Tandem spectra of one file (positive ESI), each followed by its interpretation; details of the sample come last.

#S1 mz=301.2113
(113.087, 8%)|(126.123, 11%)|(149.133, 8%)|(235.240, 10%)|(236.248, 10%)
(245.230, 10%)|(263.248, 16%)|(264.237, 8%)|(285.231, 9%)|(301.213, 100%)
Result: Composition C18H30NaO2+; not identified further. Another ion of the same compound would help confirm this. RT = 6.9 min

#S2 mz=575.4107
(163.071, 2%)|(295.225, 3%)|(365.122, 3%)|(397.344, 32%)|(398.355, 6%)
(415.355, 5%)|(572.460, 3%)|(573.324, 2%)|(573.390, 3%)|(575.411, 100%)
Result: Likely formula C29H60O9 ([M+Na]+, ion C29H60NaO9+). Another ion of the same compound would help confirm this. RT = 6.9 min

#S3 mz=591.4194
(277.197, 17%) [C21H25+]|(277.215, 19%) [C18H29O2+]|(295.230, 13%) [C18H31O3+]|(304.265, 21%)|(309.234, 15%)
(411.359, 100%) [C29H47O+]|(412.368, 30%)|(589.364, 21%)|(589.426, 78%)|(591.424, 20%) [C35H59O7+ (precursor)]
Result: Likely formula C35H58O7 ([M+H]+, ion C35H59O7+). A better scan would help confirm this. RT = 7.2 min.
Possible structures for C35H58O7 [M+H]+ (probability): 0.33 CCC(CCC(C)C1CCC2C3C(=O)C=C4CC(OC5OC(CO)C(O)C(O)C5O)CCC4(C)C3CCC12C)C(C)C; 0.67 something else

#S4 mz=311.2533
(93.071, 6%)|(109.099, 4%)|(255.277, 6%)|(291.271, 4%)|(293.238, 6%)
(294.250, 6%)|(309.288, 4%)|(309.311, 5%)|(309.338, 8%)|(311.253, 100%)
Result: Tentative composition C17H36NaO3+. Another ion of the same compound would help confirm this. RT = 6.6 min

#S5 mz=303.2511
(95.067, 6%)|(95.087, 17%) [C7H11+]|(109.097, 7%)|(111.113, 8%)|(123.115, 7%) [C9H15+]
(211.204, 82%) [C14H27O+]|(212.207, 9%)|(285.240, 100%) [C17H33O3+]|(286.242, 20%)|(303.250, 8%) [C17H35O4+ (precursor)]
Result: Tentatively the lipid MG 14:0 (C17H34O4, [M+H]+). A better scan would help confirm this. RT = 6.5 min

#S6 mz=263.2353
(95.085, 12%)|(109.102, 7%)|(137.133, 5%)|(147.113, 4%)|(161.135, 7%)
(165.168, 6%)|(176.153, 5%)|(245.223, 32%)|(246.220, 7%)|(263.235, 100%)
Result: Composition C18H31O+; not identified further. Possibly formed in the source. RT = 6.9 min

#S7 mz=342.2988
(105.033, 23%) [C7H5O+]|(132.101, 58%) [C6H14NO2+]|(163.072, 100%)|(233.223, 15%)|(247.250, 15%)
(251.237, 40%) [C17H31O+]|(296.293, 19%) [C19H38NO+]|(324.291, 17%) [C20H38NO2+]|(325.275, 46%) [C20H37O3+]|(342.303, 39%) [C20H40NO3+ (precursor)]
Result: Tentative composition C20H40NO3+. RT = 7.0 min

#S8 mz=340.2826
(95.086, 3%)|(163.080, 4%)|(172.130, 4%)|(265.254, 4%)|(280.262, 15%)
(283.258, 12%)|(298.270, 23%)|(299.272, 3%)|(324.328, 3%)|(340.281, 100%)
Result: Tentative composition C20H38NO3+. RT = 6.7 min

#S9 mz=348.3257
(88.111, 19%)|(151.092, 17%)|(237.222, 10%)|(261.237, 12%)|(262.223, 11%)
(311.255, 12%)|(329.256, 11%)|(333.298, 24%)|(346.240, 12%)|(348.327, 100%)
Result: By mass alone: 88.111 C5H14N+. RT = 6.7 min

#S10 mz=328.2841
(90.032, 13%) [C6H4N+]|(90.055, 100%) [C3H8NO2+]|(97.093, 8%)|(239.242, 24%)|(255.222, 10%)
(269.255, 10%)|(308.256, 10%)|(311.242, 8%)|(326.274, 16%)|(328.285, 45%) [C19H38NO3+ (precursor)]
Result: Likely formula C19H37NO3 ([M+H]+, ion C19H38NO3+). Likely class: Carboxylic acids and derivatives. RT = 7.0 min.
Possible structures for C19H37NO3 [M+H]+ (probability): 0.20 Ala-C16:0, CCCCCCCCCCCCCCCC(=O)NC(C)C(=O)O; 0.80 something else

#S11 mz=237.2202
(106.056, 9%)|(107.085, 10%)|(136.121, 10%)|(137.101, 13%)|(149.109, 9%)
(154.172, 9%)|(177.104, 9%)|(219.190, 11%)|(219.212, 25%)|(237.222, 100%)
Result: Likely formula C16H28O ([M+H]+, ion C16H29O+). RT = 6.7 min

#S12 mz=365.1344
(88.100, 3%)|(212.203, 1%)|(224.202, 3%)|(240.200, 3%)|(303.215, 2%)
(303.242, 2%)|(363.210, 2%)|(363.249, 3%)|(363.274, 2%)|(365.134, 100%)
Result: Tentative composition C20H22NaO5+. Another ion of the same compound would help confirm this. RT = 7.0 min

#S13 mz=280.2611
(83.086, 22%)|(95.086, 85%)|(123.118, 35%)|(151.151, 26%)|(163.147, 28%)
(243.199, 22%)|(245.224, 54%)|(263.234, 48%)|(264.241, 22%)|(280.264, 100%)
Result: Tentative composition C18H34NO+. Possibly formed in the source. RT = 6.9 min

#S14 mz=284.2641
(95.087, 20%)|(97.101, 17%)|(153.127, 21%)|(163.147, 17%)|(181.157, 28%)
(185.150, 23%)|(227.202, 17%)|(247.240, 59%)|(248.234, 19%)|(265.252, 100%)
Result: Tentative composition C18H35O2+. The selected precursor is its M+1 isotope peak. RT = 6.5 min

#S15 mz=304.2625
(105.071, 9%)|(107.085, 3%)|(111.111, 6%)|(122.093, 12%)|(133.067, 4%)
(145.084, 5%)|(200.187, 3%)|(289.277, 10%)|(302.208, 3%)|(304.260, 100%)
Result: Tentative composition C20H34NO+. RT = 6.9 min

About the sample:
Source given for the study: environmental samples
Acquired on: maXis
This injection: material: soil swab near human cadaver; method: reverse phase C18, positive ESI, maXis II; treatment: cadaver decomposition; setting: semi-arid steppe facility
Title: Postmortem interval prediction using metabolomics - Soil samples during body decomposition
